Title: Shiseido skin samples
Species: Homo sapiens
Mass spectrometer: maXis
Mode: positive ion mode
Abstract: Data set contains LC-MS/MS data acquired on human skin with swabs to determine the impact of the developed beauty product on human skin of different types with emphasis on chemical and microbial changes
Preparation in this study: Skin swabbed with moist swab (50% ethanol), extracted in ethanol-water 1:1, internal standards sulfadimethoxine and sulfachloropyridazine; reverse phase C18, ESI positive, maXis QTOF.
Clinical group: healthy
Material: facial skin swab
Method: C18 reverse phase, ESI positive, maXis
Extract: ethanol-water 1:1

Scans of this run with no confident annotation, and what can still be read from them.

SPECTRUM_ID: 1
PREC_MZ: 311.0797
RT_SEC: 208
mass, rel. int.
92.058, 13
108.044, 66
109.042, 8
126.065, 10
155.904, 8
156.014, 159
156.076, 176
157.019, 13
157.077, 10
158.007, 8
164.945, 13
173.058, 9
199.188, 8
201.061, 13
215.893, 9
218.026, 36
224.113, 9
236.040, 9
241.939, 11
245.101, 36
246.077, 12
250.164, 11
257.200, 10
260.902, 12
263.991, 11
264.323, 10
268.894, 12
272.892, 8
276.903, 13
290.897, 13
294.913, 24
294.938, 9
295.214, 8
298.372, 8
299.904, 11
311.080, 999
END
Likely Sulfadimethoxine, COc1cc(NS(=O)(=O)c2ccc(N)cc2)nc(OC)n1 (C12H14N4O4S, [M+H]+).
Chance of each structure for C12H14N4O4S [M+H]+: 0.73 Sulfadimethoxine, COc1cc(NS(=O)(=O)c2ccc(N)cc2)nc(OC)n1 | 0.09 sulphamoprine, COc1cc(OC)nc(NS(=O)(=O)c2ccc(N)cc2)n1 | 0.05 Sulfadoxine, COc1ncnc(NS(=O)(=O)c2ccc(N)cc2)c1OC | 0.13 none of these
Assigned peaks: 108.044 = C6H6NO+ | 109.042 = C2H9N2OS+ | 126.065 = C5H8N3O+ | 156.076 = C6H10N3O2+ (piece *Nc1cc(OC)nc(OC)n1) | 201.061 = C6H9N4O4+ | 236.040 = C11H10NO3S+ | 245.101 = C12H13N4O2+ | 311.080 = C12H15N4O4S+ precursor

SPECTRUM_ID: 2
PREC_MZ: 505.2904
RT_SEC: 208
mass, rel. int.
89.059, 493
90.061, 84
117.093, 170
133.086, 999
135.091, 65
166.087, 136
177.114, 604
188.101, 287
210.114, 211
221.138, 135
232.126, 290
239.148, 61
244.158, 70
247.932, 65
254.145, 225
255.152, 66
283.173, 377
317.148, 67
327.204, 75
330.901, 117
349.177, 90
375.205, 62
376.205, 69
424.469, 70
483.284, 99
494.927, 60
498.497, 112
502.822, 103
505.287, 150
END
Tentative composition C21H45O13+. This scan alone may not settle the call.
Assigned peaks: 89.059 = C4H9O2+ | 117.093 = C6H13O2+ | 133.086 = C6H13O3+ | 177.114 = C8H17O4+ | 221.138 = C10H21O5+ | 239.148 = C10H23O6+ | 283.173 = C12H27O7+ | 317.148 = C11H25O10+ | 327.204 = C14H31O8+ | 375.205 = C18H31O8+ | 505.287 = C21H45O13+ precursor

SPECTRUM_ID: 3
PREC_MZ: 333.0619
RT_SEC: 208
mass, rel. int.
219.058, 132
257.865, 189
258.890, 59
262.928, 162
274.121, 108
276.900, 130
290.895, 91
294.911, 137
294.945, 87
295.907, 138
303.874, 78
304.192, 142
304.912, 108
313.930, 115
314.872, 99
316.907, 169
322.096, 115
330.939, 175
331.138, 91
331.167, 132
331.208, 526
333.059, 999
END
Tentative composition C12H14N4NaO4S+. This ion alone may not settle the call. Much of the strong signal is not assigned to this ion.

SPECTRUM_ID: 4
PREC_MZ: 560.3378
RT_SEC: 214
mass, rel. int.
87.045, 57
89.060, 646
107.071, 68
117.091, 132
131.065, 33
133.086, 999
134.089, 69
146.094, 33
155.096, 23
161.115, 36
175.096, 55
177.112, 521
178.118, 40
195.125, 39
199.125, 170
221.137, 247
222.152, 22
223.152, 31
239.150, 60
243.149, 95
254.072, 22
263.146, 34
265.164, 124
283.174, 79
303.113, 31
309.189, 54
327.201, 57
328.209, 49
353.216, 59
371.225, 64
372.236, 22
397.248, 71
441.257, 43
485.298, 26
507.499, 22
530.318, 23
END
Fragments with one fitting formula: 89.060 C4H9O2+, 87.045 C4H7O2+. Ranked ion formulas (unconfirmed): C28H51NO8P+ (96% of fragment height).

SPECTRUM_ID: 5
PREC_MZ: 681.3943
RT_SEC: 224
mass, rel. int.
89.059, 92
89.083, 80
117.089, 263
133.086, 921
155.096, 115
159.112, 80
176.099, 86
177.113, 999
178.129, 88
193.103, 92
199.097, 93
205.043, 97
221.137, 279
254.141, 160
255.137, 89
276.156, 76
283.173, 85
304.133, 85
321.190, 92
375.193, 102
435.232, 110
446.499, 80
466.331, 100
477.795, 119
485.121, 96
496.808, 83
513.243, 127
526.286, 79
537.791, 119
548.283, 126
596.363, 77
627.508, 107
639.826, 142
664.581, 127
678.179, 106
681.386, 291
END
Fragments with one fitting formula: 89.059 C4H9O2+.

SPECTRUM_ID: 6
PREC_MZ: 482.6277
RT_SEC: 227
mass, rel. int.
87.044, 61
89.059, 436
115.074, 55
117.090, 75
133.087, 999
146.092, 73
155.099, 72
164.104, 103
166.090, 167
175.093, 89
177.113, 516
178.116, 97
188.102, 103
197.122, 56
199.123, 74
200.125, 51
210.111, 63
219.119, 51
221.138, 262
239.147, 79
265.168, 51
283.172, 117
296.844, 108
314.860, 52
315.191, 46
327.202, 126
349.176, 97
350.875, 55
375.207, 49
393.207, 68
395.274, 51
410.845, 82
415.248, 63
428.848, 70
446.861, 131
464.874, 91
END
Fragments with one fitting formula: 89.059 C4H9O2+, 87.044 C4H7O2+.

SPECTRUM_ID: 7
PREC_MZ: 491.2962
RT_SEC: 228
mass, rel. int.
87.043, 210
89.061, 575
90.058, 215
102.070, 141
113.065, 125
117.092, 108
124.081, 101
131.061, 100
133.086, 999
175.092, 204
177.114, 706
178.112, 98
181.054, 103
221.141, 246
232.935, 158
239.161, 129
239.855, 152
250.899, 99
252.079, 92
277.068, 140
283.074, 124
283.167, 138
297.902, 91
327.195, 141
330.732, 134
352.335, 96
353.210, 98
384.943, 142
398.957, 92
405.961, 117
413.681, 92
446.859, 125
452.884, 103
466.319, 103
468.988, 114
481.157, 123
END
Fragments with one fitting formula: 89.061 C4H9O2+, 87.043 C4H7O2+.

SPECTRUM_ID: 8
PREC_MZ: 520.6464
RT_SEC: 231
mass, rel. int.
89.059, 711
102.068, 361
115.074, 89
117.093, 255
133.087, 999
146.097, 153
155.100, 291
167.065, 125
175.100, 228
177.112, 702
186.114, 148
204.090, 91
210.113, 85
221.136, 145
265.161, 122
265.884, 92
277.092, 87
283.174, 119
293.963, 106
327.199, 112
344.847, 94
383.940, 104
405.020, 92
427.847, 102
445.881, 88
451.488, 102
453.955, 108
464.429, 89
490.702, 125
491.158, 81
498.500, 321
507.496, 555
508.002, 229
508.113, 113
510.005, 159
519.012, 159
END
Fragments with one fitting formula: 117.093 C6H13O2+, 89.059 C4H9O2+.

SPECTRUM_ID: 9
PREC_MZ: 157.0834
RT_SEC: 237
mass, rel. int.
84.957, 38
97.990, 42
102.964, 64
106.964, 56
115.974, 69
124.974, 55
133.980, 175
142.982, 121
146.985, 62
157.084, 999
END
Likely inorganic or metal-containing ion.

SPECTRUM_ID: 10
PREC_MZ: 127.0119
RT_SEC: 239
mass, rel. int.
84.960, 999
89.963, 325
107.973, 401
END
Likely inorganic or metal-containing ion. This scan alone may not settle the call.

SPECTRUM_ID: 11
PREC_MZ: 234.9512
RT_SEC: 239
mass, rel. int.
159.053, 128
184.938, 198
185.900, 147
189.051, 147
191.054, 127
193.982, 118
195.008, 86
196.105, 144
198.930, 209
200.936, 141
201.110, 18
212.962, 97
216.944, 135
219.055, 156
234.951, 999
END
Likely inorganic or metal-containing ion. This scan alone may not settle the call.

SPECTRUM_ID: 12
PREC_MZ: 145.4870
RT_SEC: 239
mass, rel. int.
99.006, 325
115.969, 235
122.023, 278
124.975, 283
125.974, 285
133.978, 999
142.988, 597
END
Likely inorganic or metal-containing ion. This scan alone may not settle the call.

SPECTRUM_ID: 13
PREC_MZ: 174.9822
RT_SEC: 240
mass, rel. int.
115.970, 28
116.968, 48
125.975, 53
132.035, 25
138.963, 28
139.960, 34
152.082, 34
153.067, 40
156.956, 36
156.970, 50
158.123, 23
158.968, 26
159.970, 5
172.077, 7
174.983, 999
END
Likely inorganic or metal-containing ion. This scan alone may not settle the call.

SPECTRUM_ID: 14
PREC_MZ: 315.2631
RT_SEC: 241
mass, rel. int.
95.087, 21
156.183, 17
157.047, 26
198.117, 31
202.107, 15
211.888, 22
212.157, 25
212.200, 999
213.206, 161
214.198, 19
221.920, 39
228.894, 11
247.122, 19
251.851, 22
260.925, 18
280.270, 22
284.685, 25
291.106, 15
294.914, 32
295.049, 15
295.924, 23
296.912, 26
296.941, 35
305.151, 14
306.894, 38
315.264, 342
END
The ion is C17H35N2O3+. This scan alone may not settle the call.
Chance of each structure for C17H34N2O3 [M+H]+: 0.47 2-[3-(decanoylamino)propyl-dimethylazaniumyl]acetate, CCCCCCCCCC(=O)NCCC[N+](C)(C)CC(=O)[O-] | 0.53 none of these
Assigned peaks: 212.200 = C13H26NO+ | 315.264 = C17H35N2O3+ precursor

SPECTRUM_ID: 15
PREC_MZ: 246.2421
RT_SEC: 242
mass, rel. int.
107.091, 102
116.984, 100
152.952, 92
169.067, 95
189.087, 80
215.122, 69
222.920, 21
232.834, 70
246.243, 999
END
Tentative composition C14H32NO2+. This scan alone may not settle the call.
